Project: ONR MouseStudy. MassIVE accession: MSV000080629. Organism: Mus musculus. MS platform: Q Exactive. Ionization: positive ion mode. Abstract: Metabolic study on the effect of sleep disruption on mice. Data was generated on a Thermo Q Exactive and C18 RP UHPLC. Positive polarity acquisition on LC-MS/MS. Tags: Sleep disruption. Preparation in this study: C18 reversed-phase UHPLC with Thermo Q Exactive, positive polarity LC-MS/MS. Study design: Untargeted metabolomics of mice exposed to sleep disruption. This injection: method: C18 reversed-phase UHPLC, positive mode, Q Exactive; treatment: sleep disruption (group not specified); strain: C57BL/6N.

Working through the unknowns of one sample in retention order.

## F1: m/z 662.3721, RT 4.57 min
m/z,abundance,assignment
67.055,13,C5H7+
83.086,30,C6H11+
93.070,12,C7H9+
97.101,22,C7H13+
107.049,16,C7H7O+
107.085,14,C8H11+
111.080,18,C7H11O+
121.101,15,C9H13+
125.096,40,C8H13O+
135.117,18,C10H15+
145.101,15,C11H13+
157.086,12,C8H13O3+
163.112,41,C11H15O+
173.096,18,C12H13O+
175.096,22,C8H15O4+
189.112,34,C9H17O4+
191.107,14,C12H15O2+
213.112,61,C11H17O4+
227.128,100,C12H19O4+
228.131,13,
265.143,36,C15H21O4+
283.153,12,C15H23O5+
383.206,24,C20H31O7+
401.216,22,C20H33O8+
421.222,13,
439.233,17,C23H35O8+
453.249,14,C24H37O8+
457.243,13,C23H37O9+
Call: Tentative composition C32H56NO13+. Confidence 0.78.

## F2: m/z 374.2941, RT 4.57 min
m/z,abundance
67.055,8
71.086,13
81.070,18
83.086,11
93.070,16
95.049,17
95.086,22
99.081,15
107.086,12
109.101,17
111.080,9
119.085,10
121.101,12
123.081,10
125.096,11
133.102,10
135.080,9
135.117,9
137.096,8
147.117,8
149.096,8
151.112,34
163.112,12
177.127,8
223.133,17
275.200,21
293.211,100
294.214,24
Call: Fragments with one fitting formula: 151.112 C10H15O+, 149.096 C10H13O+, 147.117 C11H15+, 137.096 C9H13O+, 135.117 C10H15+, 133.102 C10H13+, 123.081 C8H11O+, 121.101 C9H13+, 119.085 C9H11+, 109.101 C8H13+, 107.086 C8H11+, 99.081 C6H11O+, 95.086 C7H11+, 93.070 C7H9+, 83.086 C6H11+, 81.070 C6H9+, 71.086 C5H11+, 67.055 C5H7+. No formula scored well. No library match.

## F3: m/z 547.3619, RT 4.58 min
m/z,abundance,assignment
55.055,2,C4H7+
67.055,4,C5H7+
81.070,4,C6H9+
83.086,5,C6H11+
95.086,8,C7H11+
97.101,3,C7H13+
99.080,1,C6H11O+
107.086,3,C8H11+
109.101,7,C8H13+
111.080,3,C7H11O+
123.080,1,C8H11O+
125.096,5,C8H13O+
141.091,2,C8H13O2+
145.029,1,C9H5O2+
155.107,1,C9H15O2+
173.117,2,C9H17O3+
175.097,2,C8H15O4+
177.055,6,C10H9O3+
189.112,4,C9H17O4+
213.113,3,C11H17O4+
227.127,6,C12H19O4+
229.143,2,C12H21O4+
245.139,2,C12H21O5+
355.213,3,C19H31O6+
385.223,1,C20H33O7+
399.238,4,C21H35O7+
529.351,4,C30H50NaO6+
547.361,100,C30H52NaO7+ (precursor)
Call: Tentative composition C30H52NaO7+. This spectrum alone may not be enough to confirm it. Confidence 0.67.

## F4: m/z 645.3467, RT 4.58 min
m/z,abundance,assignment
67.055,19,C5H7+
79.054,15,C6H7+
81.070,17,C6H9+
83.086,36,C6H11+
93.070,14,C7H9+
95.086,12,C7H11+
97.101,32,C7H13+
107.049,17,C7H7O+
107.086,15,C8H11+
109.101,13,C8H13+
111.080,18,C7H11O+
121.101,17,C9H13+
125.096,38,C8H13O+
135.117,22,C10H15+
145.101,16,C11H13+
149.096,14,C10H13O+
157.086,13,C8H13O3+
163.112,38,C11H15O+
173.096,23,C12H13O+
175.097,24,C8H15O4+
189.112,37,C9H17O4+
191.106,17,C12H15O2+
213.112,55,C11H17O4+
227.128,100,C12H19O4+
265.143,38,C15H21O4+
283.154,16,C15H23O5+
383.206,20,C20H31O7+
401.218,16,C20H33O8+
Call: Tentative composition C32H53O13+. This ion alone may not settle the call. Confidence 0.77.

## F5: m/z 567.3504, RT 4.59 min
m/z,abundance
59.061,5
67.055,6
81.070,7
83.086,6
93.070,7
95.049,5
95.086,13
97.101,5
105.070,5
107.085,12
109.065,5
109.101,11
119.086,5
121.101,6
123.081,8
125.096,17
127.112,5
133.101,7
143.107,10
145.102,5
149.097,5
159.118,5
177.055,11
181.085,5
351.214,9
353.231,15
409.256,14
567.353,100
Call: Fragments with one fitting formula: 159.118 C12H15+, 149.097 C10H13O+, 145.102 C11H13+, 133.101 C10H13+, 127.112 C8H15O+, 123.081 C8H11O+, 121.101 C9H13+, 119.086 C9H11+, 109.101 C8H13+, 109.065 C7H9O+, 107.085 C8H11+, 105.070 C8H9+, 97.101 C7H13+, 95.086 C7H11+, 95.049 C6H7O+, 93.070 C7H9+, 83.086 C6H11+, 81.070 C6H9+, 67.055 C5H7+, 59.061 C2H7N2+. Formula candidates: C35H51O4S+ 0.23; C29H52NaO9+ 0.19. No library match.

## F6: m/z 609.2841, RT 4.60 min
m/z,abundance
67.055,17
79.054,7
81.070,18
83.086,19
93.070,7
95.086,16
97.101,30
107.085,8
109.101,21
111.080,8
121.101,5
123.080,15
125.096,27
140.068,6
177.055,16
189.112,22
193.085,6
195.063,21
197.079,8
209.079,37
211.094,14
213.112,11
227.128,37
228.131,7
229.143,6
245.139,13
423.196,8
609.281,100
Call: Fragments with one fitting formula: 125.096 C8H13O+, 121.101 C9H13+, 109.101 C8H13+, 107.085 C8H11+, 97.101 C7H13+, 95.086 C7H11+, 93.070 C7H9+, 83.086 C6H11+, 81.070 C6H9+, 79.054 C6H7+, 67.055 C5H7+. No formula scored well. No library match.

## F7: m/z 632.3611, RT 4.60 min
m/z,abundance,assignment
55.055,21,C4H7+
67.055,47,C5H7+
79.054,23,C6H7+
81.070,50,C6H9+
83.086,40,C6H11+
91.054,21,C7H7+
93.070,42,C7H9+
95.085,49,C7H11+
97.101,40,C7H13+
107.086,36,C8H11+
109.101,53,C8H13+
119.085,23,C9H11+
121.101,27,C9H13+
123.080,32,C8H11O+
125.096,90,C8H13O+
133.101,28,C10H13+
135.080,20,C9H11O+
149.096,20,C10H13O+
163.112,23,C11H15O+
175.096,32,C8H15O4+
189.112,54,C9H17O4+
193.122,30,C12H17O2+
213.112,56,C11H17O4+
227.128,100,C12H19O4+
228.131,22,
229.143,26,C12H21O4+
319.188,33,C19H27O4+
335.218,51,
Call: Tentative composition C31H54NO12+. Confidence 0.56.

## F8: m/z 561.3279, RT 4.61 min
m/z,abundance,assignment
55.055,27,C4H7+
67.055,18,C5H7+
79.054,13,C6H7+
81.070,19,C6H9+
83.086,80,C6H11+
95.086,23,C7H11+
97.101,64,C7H13+
107.085,25,C8H11+
109.101,12,C8H13+
111.080,42,C7H11O+
125.096,100,C8H13O+
129.091,17,C7H13O2+
139.075,19,C8H11O2+
153.091,13,C9H13O2+
157.086,26,C8H13O3+
171.102,18,C9H15O3+
175.097,66,C8H15O4+
189.112,79,C9H17O4+
213.112,83,C11H17O4+
227.128,95,C12H19O4+
231.123,15,C11H19O5+
245.138,24,C12H21O5+
355.212,28,C19H31O6+
369.228,26,C20H33O6+
373.222,26,C19H33O7+
387.240,24,C20H35O7+
401.217,26,C20H33O8+
525.306,12,C28H45O9+
Call: Tentative composition C28H49O11+.

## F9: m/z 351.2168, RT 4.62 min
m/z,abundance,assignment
81.070,9,C6H9+
93.070,8,C7H9+
95.086,14,C7H11+
99.080,9,C6H11O+
107.085,10,C8H11+
109.101,11,C8H13+
119.086,7,C9H11+
121.101,9,C9H13+
127.075,6,C7H11O2+
133.101,10,C10H13+
135.117,7,C10H15+
147.117,9,C11H15+
149.096,9,C10H13O+
151.112,8,C10H15O+
161.133,7,C12H17+
173.132,7,C13H17+
197.132,9,
243.210,11,C18H27+
253.195,50,C19H25+
261.148,10,C16H21O3+
271.205,26,C19H27O+
287.200,9,C19H27O2+
289.217,17,C19H29O2+
299.199,8,
317.211,10,
321.203,10,
333.206,8,C20H29O4+
351.215,100,C20H31O5+ (precursor)
Call: Tentative composition C20H31O5+. A better scan would help confirm this. Confidence 0.84.

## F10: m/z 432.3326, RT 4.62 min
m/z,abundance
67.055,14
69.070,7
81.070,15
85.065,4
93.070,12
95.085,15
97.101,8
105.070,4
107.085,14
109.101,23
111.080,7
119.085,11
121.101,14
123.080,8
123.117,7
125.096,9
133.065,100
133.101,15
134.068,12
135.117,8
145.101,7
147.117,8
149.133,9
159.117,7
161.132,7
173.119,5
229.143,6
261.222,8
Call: Formula candidates: C23H46NO6+ 0.53. Under C23H46NO6+: fragment formulas: 229.143 C12H21O4+, 161.132 C12H17+, 159.117 C12H15+, 149.133 C11H17+, 147.117 C11H15+, 145.101 C11H13+, 135.117 C10H15+, 133.101 C10H13+, 133.065 C9H9O+, 125.096 C8H13O+, 123.117 C9H15+, 123.080 C8H11O+, 121.101 C9H13+, 119.085 C9H11+, 111.080 C7H11O+, 109.101 C8H13+, 107.085 C8H11+, 105.070 C8H9+, 97.101 C7H13+, 95.085 C7H11+, 93.070 C7H9+, 85.065 C5H9O+, 81.070 C6H9+, 69.070 C5H9+, 67.055 C5H7+. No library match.

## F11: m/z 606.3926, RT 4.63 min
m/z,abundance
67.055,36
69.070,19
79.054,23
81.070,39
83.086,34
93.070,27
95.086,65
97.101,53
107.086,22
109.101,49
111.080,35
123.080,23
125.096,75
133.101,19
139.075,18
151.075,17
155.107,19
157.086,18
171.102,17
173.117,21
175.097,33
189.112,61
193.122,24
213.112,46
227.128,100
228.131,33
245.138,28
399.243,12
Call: Fragments with one fitting formula: 171.102 C9H15O3+, 157.086 C8H13O3+, 133.101 C10H13+, 109.101 C8H13+, 107.086 C8H11+, 97.101 C7H13+, 95.086 C7H11+, 93.070 C7H9+, 83.086 C6H11+, 81.070 C6H9+, 79.054 C6H7+, 69.070 C5H9+, 67.055 C5H7+. No formula scored well. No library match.

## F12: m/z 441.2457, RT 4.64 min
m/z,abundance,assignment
69.070,4,C5H9+
71.049,6,C4H7O+
81.070,9,C6H9+
83.085,5,C6H11+
93.070,6,C7H9+
95.049,6,C6H7O+
95.086,9,C7H11+
97.065,4,C6H9O+
99.044,4,C5H7O2+
107.085,8,C8H11+
109.101,15,C8H13+
111.080,5,C7H11O+
119.086,6,C9H11+
121.101,5,C9H13+
125.096,8,C8H13O+
127.112,8,C8H15O+
133.101,7,C10H13+
135.080,5,C9H11O+
135.117,6,C10H15+
145.101,6,C11H13+
147.116,5,C11H15+
149.132,4,C11H17+
195.099,12,C9H16NaO3+
229.143,5,C12H21O4+
251.125,11,C12H20NaO4+
423.235,40,C21H36NaO7+
424.240,8,
441.246,100,C21H38NaO8+ (precursor)
Call: Tentative composition C21H38NaO8+. Confidence 0.52.

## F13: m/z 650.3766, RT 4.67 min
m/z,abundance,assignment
55.055,10,C4H7+
67.054,17,C5H7+
81.070,9,C6H9+
83.086,16,C6H11+
93.070,7,C7H9+
95.086,8,C7H11+
97.101,34,C7H13+
107.085,14,C8H11+
109.101,29,C8H13+
119.086,6,C9H11+
125.096,54,C8H13O+
140.068,10,
153.091,7,C9H13O2+
155.106,10,C9H15O2+
163.112,6,C11H15O+
171.102,12,C9H15O3+
173.117,16,C9H17O3+
189.112,53,C9H17O4+
227.128,100,C12H19O4+
228.131,14,
245.138,13,C12H21O5+
397.222,17,C21H33O7+
399.237,15,C21H35O7+
415.232,23,C21H35O8+
427.232,20,C22H35O8+
445.243,26,C22H37O9+
446.247,7,
569.332,10,C30H49O10+
Call: Tentative composition C31H56NO13+.

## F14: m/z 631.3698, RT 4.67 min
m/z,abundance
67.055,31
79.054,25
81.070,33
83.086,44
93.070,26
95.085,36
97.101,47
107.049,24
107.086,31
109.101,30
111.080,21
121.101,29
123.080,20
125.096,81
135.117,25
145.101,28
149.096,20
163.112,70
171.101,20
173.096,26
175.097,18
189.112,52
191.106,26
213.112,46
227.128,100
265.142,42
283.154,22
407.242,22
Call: Fragments with one fitting formula: 149.096 C10H13O+, 145.101 C11H13+, 135.117 C10H15+, 121.101 C9H13+, 109.101 C8H13+, 107.086 C8H11+, 97.101 C7H13+, 95.085 C7H11+, 93.070 C7H9+, 83.086 C6H11+, 81.070 C6H9+, 79.054 C6H7+, 67.055 C5H7+. Formula candidates: C32H55O12+ 0.25. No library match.

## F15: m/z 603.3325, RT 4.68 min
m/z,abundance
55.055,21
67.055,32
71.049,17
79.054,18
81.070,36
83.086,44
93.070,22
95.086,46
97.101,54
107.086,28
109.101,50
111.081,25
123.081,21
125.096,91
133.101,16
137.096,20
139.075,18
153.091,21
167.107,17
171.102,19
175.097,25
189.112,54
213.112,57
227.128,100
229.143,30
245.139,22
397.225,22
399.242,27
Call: Fragments with one fitting formula: 133.101 C10H13+, 123.081 C8H11O+, 109.101 C8H13+, 107.086 C8H11+, 97.101 C7H13+, 95.086 C7H11+, 93.070 C7H9+, 83.086 C6H11+, 81.070 C6H9+, 79.054 C6H7+, 71.049 C4H7O+, 67.055 C5H7+, 55.055 C4H7+. Formula candidates: C37H47O7+ 0.32; C34H51O7S+ 0.15. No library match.

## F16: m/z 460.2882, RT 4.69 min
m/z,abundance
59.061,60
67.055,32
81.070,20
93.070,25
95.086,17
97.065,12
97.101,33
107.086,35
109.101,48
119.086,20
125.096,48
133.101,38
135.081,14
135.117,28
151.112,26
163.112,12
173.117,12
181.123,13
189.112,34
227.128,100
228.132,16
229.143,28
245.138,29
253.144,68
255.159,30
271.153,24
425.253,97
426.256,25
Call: Neutral losses: H2O + NH3 to 425.253. Fragments with one fitting formula: 163.112 C11H15O+, 151.112 C10H15O+, 135.117 C10H15+, 135.081 C9H11O+, 133.101 C10H13+, 119.086 C9H11+, 109.101 C8H13+, 107.086 C8H11+, 97.101 C7H13+, 95.086 C7H11+, 93.070 C7H9+, 81.070 C6H9+, 67.055 C5H7+, 59.061 C2H7N2+. Formula candidates: C23H42NO8+ 0.15. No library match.

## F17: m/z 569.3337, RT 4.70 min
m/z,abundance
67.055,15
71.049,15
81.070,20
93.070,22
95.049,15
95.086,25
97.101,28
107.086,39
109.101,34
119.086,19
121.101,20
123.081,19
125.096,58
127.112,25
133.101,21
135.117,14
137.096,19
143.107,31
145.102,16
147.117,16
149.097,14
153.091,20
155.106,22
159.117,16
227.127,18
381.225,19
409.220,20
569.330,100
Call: Fragments with one fitting formula: 159.117 C12H15+, 149.097 C10H13O+, 147.117 C11H15+, 145.102 C11H13+, 135.117 C10H15+, 133.101 C10H13+, 123.081 C8H11O+, 121.101 C9H13+, 119.086 C9H11+, 109.101 C8H13+, 107.086 C8H11+, 97.101 C7H13+, 95.086 C7H11+, 93.070 C7H9+, 81.070 C6H9+, 71.049 C4H7O+, 67.055 C5H7+. Formula candidates: C30H49O10+ 0.27. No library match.

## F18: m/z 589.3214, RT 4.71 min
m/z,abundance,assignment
55.055,14,C4H7+
67.055,12,C5H7+
81.070,7,C6H9+
83.086,38,C6H11+
93.070,7,C7H9+
95.086,7,C7H11+
97.101,46,C7H13+
107.085,14,C8H11+
109.101,8,C8H13+
111.080,19,C7H11O+
125.096,65,C8H13O+
135.080,7,C9H11O+
139.075,14,C8H11O2+
153.091,20,C9H13O2+
157.086,14,C8H13O3+
171.102,15,C9H15O3+
175.097,23,C8H15O4+
189.112,59,C9H17O4+
213.112,43,C11H17O4+
227.128,100,C12H19O4+
228.131,10,
245.138,22,C12H21O5+
383.206,25,C20H31O7+
397.222,14,C21H33O7+
399.238,7,C21H35O7+
401.217,28,C20H33O8+
415.233,18,C21H35O8+
553.300,7,C29H45O10+
Call: Tentative composition C29H49O12+.

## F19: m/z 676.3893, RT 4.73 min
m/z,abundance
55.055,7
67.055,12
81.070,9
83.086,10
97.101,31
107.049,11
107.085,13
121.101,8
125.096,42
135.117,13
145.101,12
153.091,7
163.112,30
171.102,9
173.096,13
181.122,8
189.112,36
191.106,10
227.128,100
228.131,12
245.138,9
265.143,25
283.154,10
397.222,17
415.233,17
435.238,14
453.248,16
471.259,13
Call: Fragments with one fitting formula: 145.101 C11H13+, 135.117 C10H15+, 121.101 C9H13+, 107.085 C8H11+, 97.101 C7H13+, 83.086 C6H11+, 81.070 C6H9+, 67.055 C5H7+, 55.055 C4H7+. Formula candidates: C33H58NO13+ 0.39. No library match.
